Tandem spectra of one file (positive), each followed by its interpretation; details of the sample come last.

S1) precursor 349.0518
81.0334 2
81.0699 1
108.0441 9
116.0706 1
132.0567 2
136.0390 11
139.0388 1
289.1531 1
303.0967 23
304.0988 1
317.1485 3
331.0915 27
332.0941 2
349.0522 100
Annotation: Best ion formula, uncertain: C14H14NaO9+. Another ion of the same compound would help confirm this. Eluted at 1.9 min.

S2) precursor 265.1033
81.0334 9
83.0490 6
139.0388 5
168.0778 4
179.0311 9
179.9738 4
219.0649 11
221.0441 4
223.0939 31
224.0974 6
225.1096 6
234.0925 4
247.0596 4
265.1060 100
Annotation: Precursor loses C2H2O to 223.0939. Small ions: 139.0388 C7H7O3+, 83.0490 C5H7O+, 81.0334 C5H5O+. Eluted at 2.2 min.

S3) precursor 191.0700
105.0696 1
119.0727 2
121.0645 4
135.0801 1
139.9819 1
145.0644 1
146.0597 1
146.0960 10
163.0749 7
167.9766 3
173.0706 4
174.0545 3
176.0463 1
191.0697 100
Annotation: Composition C11H11O3+; not identified further. Eluted at 2.3 min.

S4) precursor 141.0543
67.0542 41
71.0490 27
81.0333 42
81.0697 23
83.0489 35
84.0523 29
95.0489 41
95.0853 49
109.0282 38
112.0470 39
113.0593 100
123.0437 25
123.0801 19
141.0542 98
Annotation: Likely formula C7H8O3 ([M+H]+, ion C7H9O3+). Eluted at 1.9 min.
Annotated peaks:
- 67.0542: C5H7+ (loss of C2H2O3)
- 71.0490: C4H7O+ (loss of C3H2O2)
- 81.0333: C5H5O+ (loss of C2H4O2)
- 83.0489: C5H7O+ (loss of C2H2O2)
- 95.0489: C6H7O+ (loss of CH2O2)
- 109.0282: C6H5O2+ (loss of CH4O)
- 113.0593: C6H9O2+ (loss of CO)
- 123.0437: C7H7O2+ (loss of H2O)
- 141.0542: C7H9O3+ precursor

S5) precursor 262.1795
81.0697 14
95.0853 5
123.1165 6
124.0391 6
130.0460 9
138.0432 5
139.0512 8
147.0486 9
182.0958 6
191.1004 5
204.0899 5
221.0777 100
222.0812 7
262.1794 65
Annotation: Best ion formula, uncertain: C16H24NO2+. Some main peaks are unassigned, so the spectrum may be mixed. Eluted at 1.7 min.

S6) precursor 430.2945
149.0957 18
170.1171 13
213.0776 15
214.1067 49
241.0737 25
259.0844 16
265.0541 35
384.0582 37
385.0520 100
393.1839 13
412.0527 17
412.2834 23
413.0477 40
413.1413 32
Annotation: Composition C26H40NO4+; not identified further. Some main peaks are unassigned, so the spectrum may be mixed. Eluted at 1.9 min.

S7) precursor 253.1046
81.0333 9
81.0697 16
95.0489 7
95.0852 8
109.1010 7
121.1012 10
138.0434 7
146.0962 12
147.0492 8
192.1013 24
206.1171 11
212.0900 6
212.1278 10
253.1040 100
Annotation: Formula candidates: C7H18N4O4P+ 0.31. Small ions: 146.0962 C10H12N+, 109.1010 C8H13+, 95.0852 C7H11+, 95.0489 C6H7O+, 81.0697 C6H9+, 81.0333 C5H5O+. Eluted at 1.9 min.

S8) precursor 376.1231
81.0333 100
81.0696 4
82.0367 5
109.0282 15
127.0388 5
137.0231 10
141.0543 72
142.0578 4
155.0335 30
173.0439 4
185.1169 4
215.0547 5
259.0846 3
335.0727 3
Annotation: Likely formula C15H18O10 ([M+NH4]+, ion C15H22NO10+). Eluted at 2.2 min.
Annotated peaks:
- 81.0333: C5H5O+
- 109.0282: C6H5O2+
- 127.0388: C6H7O3+
- 137.0231: C7H5O3+
- 141.0543: C7H9O3+
- 155.0335: C7H7O4+
- 215.0547: C9H11O6+

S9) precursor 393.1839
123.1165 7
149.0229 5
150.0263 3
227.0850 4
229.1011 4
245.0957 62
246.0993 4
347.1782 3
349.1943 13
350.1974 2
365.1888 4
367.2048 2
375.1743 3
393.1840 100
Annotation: Formula candidates: C20H29N2O4S+ 0.27. Precursor loses CO2 to 349.1943. Small ions: 123.1165 C9H15+. Eluted at 1.9 min.

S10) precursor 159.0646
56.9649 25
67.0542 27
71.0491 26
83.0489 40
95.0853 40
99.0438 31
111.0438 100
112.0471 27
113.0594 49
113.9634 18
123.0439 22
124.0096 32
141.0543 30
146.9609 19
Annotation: Likely formula C7H10O4 ([M+H]+, ion C7H11O4+). Eluted at 2.0 min.
Annotated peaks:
- 67.0542: C5H7+ (loss of C2H4O4)
- 71.0491: C4H7O+ (loss of C3H4O3)
- 83.0489: C5H7O+ (loss of C2H4O3)
- 99.0438: C5H7O2+ (loss of C2H4O2)
- 111.0438: C6H7O2+ (loss of CH4O2)
- 113.0594: C6H9O2+ (loss of CH2O2)
- 123.0439: C7H7O2+ (loss of 2 H2O)
- 141.0543: C7H9O3+ (loss of H2O)

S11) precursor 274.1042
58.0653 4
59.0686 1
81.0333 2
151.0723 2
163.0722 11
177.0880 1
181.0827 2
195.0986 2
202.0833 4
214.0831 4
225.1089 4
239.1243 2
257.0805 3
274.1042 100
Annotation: Likely formula C13H17NO4 ([M+Na]+, ion C13H17NNaO4+). Eluted at 2.3 min.
Annotated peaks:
- 58.0653: C3H8N+
- 81.0333: C5H5O+
- 151.0723: C7H12NaO2+
- 163.0722: C8H12NaO2+
- 177.0880: C9H14NaO2+ (loss of C4H3NO2)
- 181.0827: C8H14NaO3+ (loss of C5H3NO)
- 202.0833: C10H13NNaO2+ (loss of C3H4O2)
- 214.0831: C11H13NNaO2+ (loss of C2H4O2)
- 274.1042: C13H17NNaO4+ precursor

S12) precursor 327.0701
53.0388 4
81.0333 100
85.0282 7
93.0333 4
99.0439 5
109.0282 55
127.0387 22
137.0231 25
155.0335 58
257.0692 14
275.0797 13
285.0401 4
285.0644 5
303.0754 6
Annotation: Best ion formula, uncertain: C14H15O9+. Eluted at 2.2 min.
Annotated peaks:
- 53.0388: C4H5+
- 81.0333: C5H5O+
- 85.0282: C4H5O2+
- 93.0333: C6H5O+
- 99.0439: C5H7O2+
- 109.0282: C6H5O2+
- 127.0387: C6H7O3+
- 137.0231: C7H5O3+
- 155.0335: C7H7O4+

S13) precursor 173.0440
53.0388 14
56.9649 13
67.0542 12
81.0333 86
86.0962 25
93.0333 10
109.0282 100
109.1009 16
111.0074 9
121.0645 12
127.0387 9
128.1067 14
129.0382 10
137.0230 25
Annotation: Precursor loses 2 H2O to 137.0230, CH2O2 + H2O to 109.0282. Small ions: 127.0387 C6H7O3+, 111.0074 C5H3O3+, 109.0282 C6H5O2+, 93.0333 C6H5O+, 81.0333 C5H5O+, 67.0542 C5H7+, 53.0388 C4H5+. Eluted at 2.3 min.

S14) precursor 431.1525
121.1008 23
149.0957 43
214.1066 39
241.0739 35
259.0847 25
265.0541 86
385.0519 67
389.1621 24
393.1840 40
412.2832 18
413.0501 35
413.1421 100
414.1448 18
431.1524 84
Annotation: Precursor loses H2O to 413.1421. Small ions: 149.0957 C10H13O+. Eluted at 1.7 min.

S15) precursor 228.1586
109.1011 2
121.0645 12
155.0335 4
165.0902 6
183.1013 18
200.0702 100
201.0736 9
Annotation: Likely formula C12H18O3 ([M+NH4]+, ion C12H22NO3+). Eluted at 2.3 min.

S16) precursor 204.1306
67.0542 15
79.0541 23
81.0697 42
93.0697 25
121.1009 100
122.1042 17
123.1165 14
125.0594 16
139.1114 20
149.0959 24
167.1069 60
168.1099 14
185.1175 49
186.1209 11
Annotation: Likely formula C10H18O4 ([M+H]+, ion C10H19O4+). What was isolated is the M+1 isotope of that ion. Eluted at 2.0 min.

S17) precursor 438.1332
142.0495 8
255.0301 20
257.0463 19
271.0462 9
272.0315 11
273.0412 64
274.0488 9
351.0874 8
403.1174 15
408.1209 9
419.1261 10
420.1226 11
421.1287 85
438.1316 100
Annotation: Formula candidates: C27H20NO5+ 0.77. If C27H20NO5+: fragments: 420.1226 C27H18NO4+, 408.1209 C26H18NO4+, 142.0495 C6H8NO3+. Precursor loses H2O to 420.1226. Eluted at 1.7 min.

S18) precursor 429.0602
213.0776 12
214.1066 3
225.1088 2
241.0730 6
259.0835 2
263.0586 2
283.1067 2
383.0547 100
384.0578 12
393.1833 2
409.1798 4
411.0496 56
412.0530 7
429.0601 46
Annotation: Precursor loses H2O to 411.0496, CH2O2 to 383.0547. Eluted at 2.0 min.

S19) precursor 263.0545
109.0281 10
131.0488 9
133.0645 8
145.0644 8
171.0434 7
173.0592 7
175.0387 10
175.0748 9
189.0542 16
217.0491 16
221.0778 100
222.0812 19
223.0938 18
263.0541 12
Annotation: Best ion formula, uncertain: C13H11O6+. Another ion of the same compound would help confirm this. Some main peaks are unassigned, so the spectrum may be mixed. Eluted at 2.3 min.

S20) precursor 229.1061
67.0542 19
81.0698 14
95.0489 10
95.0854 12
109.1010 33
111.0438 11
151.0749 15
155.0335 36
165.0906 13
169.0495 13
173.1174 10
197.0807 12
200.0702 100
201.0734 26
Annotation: Likely formula C11H16O5 ([M+H]+, ion C11H17O5+). Eluted at 2.2 min.
Annotated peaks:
- 67.0542: C5H7+
- 81.0698: C6H9+
- 95.0489: C6H7O+
- 95.0854: C7H11+
- 109.1010: C8H13+
- 111.0438: C6H7O2+
- 151.0749: C9H11O2+ (loss of C2H6O3)
- 155.0335: C7H7O4+ (loss of C4H10O)
- 165.0906: C10H13O2+ (loss of CH2O2 + H2O)
- 169.0495: C8H9O4+ (loss of C3H8O)
- 173.1174: C9H17O3+ (loss of C2O2)
- 197.0807: C10H13O4+ (loss of CH4O)

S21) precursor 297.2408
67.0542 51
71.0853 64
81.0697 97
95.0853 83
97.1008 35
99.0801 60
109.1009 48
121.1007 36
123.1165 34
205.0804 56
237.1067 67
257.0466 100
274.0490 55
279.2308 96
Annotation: Composition C18H33O3+; not identified further. Eluted at 1.9 min.
Annotated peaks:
- 67.0542: C5H7+
- 71.0853: C5H11+
- 81.0697: C6H9+
- 95.0853: C7H11+
- 97.1008: C7H13+
- 99.0801: C6H11O+
- 109.1009: C8H13+
- 123.1165: C9H15+
- 279.2308: C18H31O2+ (loss of H2O)

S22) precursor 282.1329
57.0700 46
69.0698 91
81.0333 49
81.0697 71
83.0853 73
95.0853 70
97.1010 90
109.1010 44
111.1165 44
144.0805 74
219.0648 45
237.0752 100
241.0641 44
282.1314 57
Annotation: Best ion formula, uncertain: C14H20NO5+. Eluted at 2.2 min.
Annotated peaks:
- 57.0700: C4H9+
- 69.0698: C5H9+
- 81.0333: C5H5O+
- 81.0697: C6H9+
- 83.0853: C6H11+
- 95.0853: C7H11+
- 97.1010: C7H13+
- 109.1010: C8H13+
- 111.1165: C8H15+
- 219.0648: C12H11O4+ (loss of C2H9NO)
- 237.0752: C12H13O5+ (loss of C2H7N)
- 282.1314: C14H20NO5+ precursor

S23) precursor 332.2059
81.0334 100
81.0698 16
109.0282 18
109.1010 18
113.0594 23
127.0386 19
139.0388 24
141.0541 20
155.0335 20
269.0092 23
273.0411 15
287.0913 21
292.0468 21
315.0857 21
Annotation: Best ion formula, uncertain: C16H30NO6+. This scan alone may not settle the call. Eluted at 2.1 min.
Annotated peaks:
- 81.0334: C5H5O+
- 81.0698: C6H9+
- 109.0282: C6H5O2+
- 109.1010: C8H13+
- 113.0594: C6H9O2+
- 127.0386: C6H7O3+
- 139.0388: C7H7O3+
- 141.0541: C7H9O3+
- 155.0335: C7H7O4+

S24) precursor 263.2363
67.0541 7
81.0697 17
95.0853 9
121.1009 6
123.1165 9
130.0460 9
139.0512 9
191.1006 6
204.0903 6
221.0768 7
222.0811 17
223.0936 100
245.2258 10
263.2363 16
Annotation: Composition C18H31O+; not identified further. This scan alone may not settle the call. Some main peaks are unassigned, so the spectrum may be mixed. Eluted at 1.9 min.

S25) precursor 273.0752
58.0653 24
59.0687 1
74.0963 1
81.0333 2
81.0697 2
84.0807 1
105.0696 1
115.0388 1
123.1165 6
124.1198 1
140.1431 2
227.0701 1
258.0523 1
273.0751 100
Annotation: Best ion formula, uncertain: C15H13O5+. Eluted at 2.2 min.

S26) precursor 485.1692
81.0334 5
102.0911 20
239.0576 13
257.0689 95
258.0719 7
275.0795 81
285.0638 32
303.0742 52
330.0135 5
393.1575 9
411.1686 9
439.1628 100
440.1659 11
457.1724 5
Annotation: Formula candidates: C20H29N4O8S+ 0.16. Precursor loses CH2O2 to 439.1628. Small ions: 102.0911 C5H12NO+, 81.0334 C5H5O+. Eluted at 2.3 min.

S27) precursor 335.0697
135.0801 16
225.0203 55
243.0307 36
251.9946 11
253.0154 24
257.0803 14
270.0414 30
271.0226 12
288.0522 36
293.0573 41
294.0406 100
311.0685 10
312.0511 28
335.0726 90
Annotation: Small ions: 135.0801 C9H11O+. Eluted at 2.2 min.

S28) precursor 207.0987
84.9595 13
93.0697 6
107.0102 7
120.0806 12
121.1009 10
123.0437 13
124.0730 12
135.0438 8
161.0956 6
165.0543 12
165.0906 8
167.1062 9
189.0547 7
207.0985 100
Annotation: Small ions: 93.0697 C7H9+. Eluted at 2.0 min.

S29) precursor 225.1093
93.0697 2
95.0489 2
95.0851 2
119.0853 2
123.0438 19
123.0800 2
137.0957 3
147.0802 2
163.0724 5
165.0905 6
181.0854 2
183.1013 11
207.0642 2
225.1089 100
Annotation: Likely formula C10H18O4 ([M+Na]+, ion C10H18NaO4+). Another ion of the same compound would help confirm this. Eluted at 2.1 min.
Annotated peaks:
- 93.0697: C7H9+
- 95.0489: C6H7O+
- 95.0851: C7H11+
- 119.0853: C9H11+
- 123.0438: C7H7O2+
- 123.0800: C8H11O+
- 137.0957: C9H13O+ (loss of CH5NaO3)
- 147.0802: C10H11O+ (loss of H7NaO3)
- 163.0724: C8H12NaO2+ (loss of C2H6O2)
- 165.0905: C10H13O2+ (loss of H5NaO2)
- 183.1013: C10H15O3+ (loss of H3NaO)
- 225.1089: C10H18NaO4+ precursor

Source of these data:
Organism: Alternaria
MS platform: Q Exactive
Preparation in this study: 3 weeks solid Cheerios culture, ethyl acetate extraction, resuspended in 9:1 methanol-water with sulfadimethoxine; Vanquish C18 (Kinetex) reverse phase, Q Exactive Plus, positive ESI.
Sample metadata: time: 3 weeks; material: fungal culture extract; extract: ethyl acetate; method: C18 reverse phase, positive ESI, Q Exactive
Data set: Chemical and Genetic Fungal Diversity
